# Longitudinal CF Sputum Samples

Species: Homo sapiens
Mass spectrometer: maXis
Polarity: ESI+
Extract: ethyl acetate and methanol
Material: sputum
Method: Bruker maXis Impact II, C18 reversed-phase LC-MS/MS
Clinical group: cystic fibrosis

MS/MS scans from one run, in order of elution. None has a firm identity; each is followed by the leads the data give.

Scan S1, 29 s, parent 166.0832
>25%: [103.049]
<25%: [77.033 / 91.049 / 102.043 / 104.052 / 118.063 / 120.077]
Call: Neutral losses: CH2O2 to 120.077. Tentative formulas, best first: C4H12N3O4+ 0.18.

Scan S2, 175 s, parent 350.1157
>25%: [106.062 / 114.031 / 118.061 [C3H8N3O2+] / 146.055 [C4H8N3O3+]]
<25%: [79.047 / 81.036 / 86.000 / 90.042 / 91.047 / 110.068 / 113.995 / 120.076 [C3H10N3O2+] / 121.005 [C2H5N2O2S+] / 147.026 [C9H7S+] / 152.058 / 160.040 [C9H6NO2+] / 164.051 [C9H10NS+] / 167.076 / 174.048 / 187.038 [C11H7O3+] / 201.119 / 209.093 / 215.088 [C14H15S+] / 225.104 [C11H17N2OS+] / 225.165 / 297.065 / 303.178 / 316.948]
Call: Likely Ampicillin, CC1(C)SC2C(NC(=O)C(N)c3ccccc3)C(=O)N2C1C(=O)O or a close isomer (C16H19N3O4S, [M+H]+). A better scan would help confirm this.
Ranked candidates for C16H19N3O4S [M+H]+: Ampicillin, CC1(C)SC2C(NC(=O)C(N)c3ccccc3)C(=O)N2C1C(=O)O (73%); CC1(C)SC(=O)C(NC(=O)C(N)c2ccccc2)=CNC1C(=O)O (3%); not listed (24%)

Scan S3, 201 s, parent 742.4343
>25%: [133.083 / 211.141 / 310.210 / 311.208 / 312.152 / 313.152 / 423.293 / 425.238 / 524.310 / 528.341]
<25%: [147.072 / 177.110 / 183.144 / 244.127 / 262.127 / 265.185 [C10H25N4O4+] / 282.211 [C10H28N5O4+] / 314.162 / 397.249 / 426.245 / 520.315 / 525.310 / 530.348 / 637.412 / 723.443 / 739.963 / 740.373 / 740.452]
Call: Ion C34H60N7O11+, likely [M+H]+ of C34H59N7O11; structure open. A better scan would help confirm this.

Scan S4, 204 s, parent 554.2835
>25%: [120.075 [C3H10N3O2+] / 129.100 / 161.087 / 166.083 [C4H12N3O4+] / 173.123 / 189.083 / 201.119 / 229.152 / 270.189 [C12H24N5O2+] / 279.130 [C9H19N4O6+] / 281.181 [C10H25N4O5+] / 318.142]
<25%: [115.081 / 130.063 / 143.078 / 157.100 [C12H13+] / 174.130 / 195.108 [C5H15N4O4+] / 203.100 / 207.111 [C11H15N2O2+] / 242.196 [C11H24N5O+] / 249.114 [C15H13N4+] / 267.131 / 270.145 [C12H20N3O4+] / 280.133 / 288.157 / 354.161 [C11H24N5O8+] / 529.312]
Call: Best ion formula, uncertain: C25H40N5O9+. A better scan would help confirm this.
Ranked candidates for C25H39N5O9 [M+H]+: CC(C)CC(NC(=O)C(NC(=O)C(Cc1ccc(O)cc1)NC(=O)C(N)CO)C(C)O)C(=O)NC(C)C(=O)O (4%); CC(C)C(NC(=O)C(NC(=O)C(N)CO)C(C)O)C(=O)NC(C(=O)NC(Cc1ccccc1)C(=O)O)C(C)O (in silico) (4%); CC(C)CC(NC(=O)C(CO)NC(=O)C(N)Cc1ccccc1)C(=O)NC(CO)C(=O)NC(C(=O)O)C(C)O (3%); not listed (89%)

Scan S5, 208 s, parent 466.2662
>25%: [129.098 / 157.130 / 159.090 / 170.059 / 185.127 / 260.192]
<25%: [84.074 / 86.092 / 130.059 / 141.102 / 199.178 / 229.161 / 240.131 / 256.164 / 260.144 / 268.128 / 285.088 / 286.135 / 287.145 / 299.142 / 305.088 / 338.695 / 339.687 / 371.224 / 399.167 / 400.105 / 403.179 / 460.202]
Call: Best ion formula, uncertain: C22H36N5O6+. A better scan would help confirm this.

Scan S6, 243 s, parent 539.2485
>25%: [120.075 [C3H10N3O2+] / 263.136]
<25%: [84.077 / 110.068 / 116.068 / 159.089 / 160.089 / 186.085 / 186.121 / 203.116 [C12H15N2O+] / 204.099 / 211.143 [C11H19N2O2+] / 215.154 [C14H19N2+] / 231.112 [C13H15N2O2+] / 235.114 / 249.122 [C13H17N2O3+] / 256.123 / 259.104 [C9H15N4O5+] / 264.143 [C11H22NO6+] / 272.134 / 277.115 [C9H17N4O6+] / 299.159 [C14H23N2O5+] / 325.185 [C15H25N4O4+] / 327.190 [C16H27N2O5+] / 384.730 / 407.079 / 442.484 / 503.253]
Call: Best ion formula, uncertain: C28H35N4O7+. A better scan would help confirm this.

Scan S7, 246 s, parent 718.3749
>25%: [263.137 [C14H19N2O3+]]
<25%: [127.083 / 213.164 [C16H21+] / 229.106 / 230.078 / 245.138 / 255.279 [C16H35N2+] / 264.143 / 276.128 [C9H18N5O5+] / 323.167 / 530.320 / 548.206 [C23H30N7O9+] / 585.308 / 592.631 / 596.858 / 631.329 [C32H47N4O9+ (loss of C2H5N3O)] / 637.372 / 641.324 [C32H45N6O8+ (loss of C2H7NO2)] / 651.313 [C33H43N6O8+ (loss of CH9NO2)] / 660.447 / 665.115 / 667.367 / 681.100 / 691.565 / 697.706 / 715.399 / 716.086 / 716.357]
Call: Ion C34H52N7O10+, likely [M+H]+ of C34H51N7O10; structure open. A better scan would help confirm this.

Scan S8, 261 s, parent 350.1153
>25%: [106.060 / 114.033 / 160.040 [C9H6NO2+] / 201.120]
<25%: [87.021 / 115.035 / 118.058 / 145.071 / 161.043 / 164.068 / 173.066 / 185.073 [C8H13N2OS+] / 187.051 [C10H7N2O2+] / 189.070 / 191.079 / 201.063 / 202.127 / 206.092 [C10H12N3O2+] / 213.059 / 218.019 / 229.120 / 231.099 / 242.151 / 259.067 / 305.088 / 306.095 / 332.101 / 333.089 [C16H17N2O4S+ (loss of NH3)]]
Call: Likely Ampicillin, CC1(C)SC2C(NC(=O)C(N)c3ccccc3)C(=O)N2C1C(=O)O or a close isomer (C16H19N3O4S, [M+H]+).
Ranked candidates for C16H19N3O4S [M+H]+: Ampicillin, CC1(C)SC2C(NC(=O)C(N)c3ccccc3)C(=O)N2C1C(=O)O (78%); CC1(C)SC(C2NC(=O)C(c3ccccc3)NC2=O)NC1C(=O)O (5%); CC1(C)SC(=O)C(NC(=O)C(N)c2ccccc2)=CNC1C(=O)O (4%); not listed (13%)

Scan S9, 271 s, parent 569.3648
>25%: [201.121 / 229.118 / 229.152 / 440.324 [C22H42N5O4+]]
<25%: [129.098 / 215.139 [C10H19N2O3+] / 225.122 [C11H17N2O3+] / 228.169 [C11H22N3O2+] / 230.118 [C14H16NO2+] / 230.152 / 233.161 [C9H21N4O3+] / 242.147 [C6H20N5O5+] / 327.250 / 328.224 / 341.219 [C16H29N4O4+] / 342.201 [C16H28N3O5+] / 355.233 [C17H31N4O4+] / 389.763 / 446.796 / 455.307 [C24H43N2O6+] / 455.805 / 456.318 [C22H42N5O5+] / 470.257 [C21H36N5O7+ (loss of C6H13N)] / 471.252 [C20H35N6O7+ (loss of C7H14)] / 551.352 [C27H47N6O6+ (loss of H2O)] / 552.369 / 555.393]
Call: Best ion formula, uncertain: C27H49N6O7+. A better scan would help confirm this.

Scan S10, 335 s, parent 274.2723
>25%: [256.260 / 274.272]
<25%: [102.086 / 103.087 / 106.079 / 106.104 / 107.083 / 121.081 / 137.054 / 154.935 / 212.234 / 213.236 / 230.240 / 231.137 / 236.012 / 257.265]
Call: Ion formula C16H36NO2+; adduct and structure open. A better scan would help confirm this.

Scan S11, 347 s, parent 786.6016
>25%: [603.536 [C39H71O4+] / 605.548 [C39H73O4+]]
<25%: [133.082 / 339.292 / 352.273 / 601.517 [C39H69O4+] / 604.540 / 606.557]
Call: Best ion formula, uncertain: C44H85NO8P+. A better scan would help confirm this.

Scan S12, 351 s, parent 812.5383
>25%: [184.072 / 207.997 [C3H8NNaO6P+] / 629.554 [C41H73O4+]]
<25%: [101.068 / 136.118 / 137.101 / 138.039 [C3H8NO5+] / 144.074 / 177.105 / 184.105 / 185.071 / 191.122 / 287.991 / 337.270 / 350.962 / 374.269 / 605.556 / 606.534 / 627.538 / 628.538 / 630.607 / 631.576 / 640.367 / 654.827 / 675.727 / 750.776 / 797.508 / 812.547 [C42H80NNaO10P+ (precursor)]]
Call: Tentatively the lipid PS 36:1 (C42H80NO10P, [M+Na]+).

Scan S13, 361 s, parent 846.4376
>25%: [415.211 [C24H31O6+] / 437.192]
<25%: [119.083 / 133.080 / 133.116 / 139.079 / 145.094 / 157.081 / 175.131 [C9H19O3+] / 184.074 / 227.111 [C8H19O7+] / 250.167 / 281.135 [C15H21O5+] / 353.256 / 416.212 / 417.222 / 432.242 [C17H38NO11+] / 434.239 [C20H36NO9+] / 601.774 / 644.048 / 660.611 / 703.324 / 726.155 / 756.392 / 769.751 / 790.098 / 796.365 / 803.972]
Call: [2M+NH4]+ of C24H30O6; a weak lead is Austinoneol, C=C1C2(C)CC3=C(C)C4(C=CC(=O)OC4(C)C)CCC3(C)C1(C(=O)OC)C(=O)C2O or something close to it. This ion alone may not settle the call.

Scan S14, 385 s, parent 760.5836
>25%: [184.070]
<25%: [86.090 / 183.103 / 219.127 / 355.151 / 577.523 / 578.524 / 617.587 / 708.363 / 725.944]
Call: Ion formula C42H83NO8P+; adduct and structure open.

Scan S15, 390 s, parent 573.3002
>25%: [313.275 [C19H37O3+]]
<25%: [95.083 / 98.977 / 108.032 / 109.025 / 109.092 / 121.099 / 146.089 / 155.004 / 163.095 [C7H15O4+] / 165.083 / 175.115 / 213.104 / 220.210 / 230.926 / 256.064 / 261.120 / 275.263 / 307.145 / 313.167 / 313.328 / 314.280 / 335.075 [C9H20O11P+] / 338.206 / 343.182 / 351.988 / 356.133 / 463.094]
Call: Tentatively the lipid LPI 16:0 (C25H49O12P, [M+H]+). A better scan would help confirm this.

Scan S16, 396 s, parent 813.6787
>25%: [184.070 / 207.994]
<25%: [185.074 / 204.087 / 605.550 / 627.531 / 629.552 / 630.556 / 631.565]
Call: Ion formula C47H94N2O6P+; adduct and structure open.

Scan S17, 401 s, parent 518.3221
>25%: [459.247 [C21H41NaO7P+ (loss of C3H9N)]]
<25%: [104.103 / 146.978 / 313.274 [C19H37O3+] / 415.224 / 460.253 / 461.256 / 518.321 [C24H50NNaO7P+ (precursor)]]
Call: Likely the lipid LPC 16:0 (C24H50NO7P, [M+Na]+).

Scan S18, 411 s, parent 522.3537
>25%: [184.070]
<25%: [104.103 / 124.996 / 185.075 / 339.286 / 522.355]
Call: Ion formula C26H53NO7P+; adduct and structure open. A better scan would help confirm this.

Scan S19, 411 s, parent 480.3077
>25%: [104.103 / 184.071 / 339.288 [C21H39O3+]]
<25%: [86.091 / 104.136 / 109.096 / 124.996 / 135.113 / 136.929 / 155.012 / 166.061 [C5H13NO3P+] / 185.070 / 185.988 / 266.282 [C18H36N+] / 308.288 / 309.298 / 340.292 / 341.298 / 421.207]
Call: Ion formula C23H47NO7P+; adduct and structure open. Likely class: Glycerophospholipids. A better scan would help confirm this.
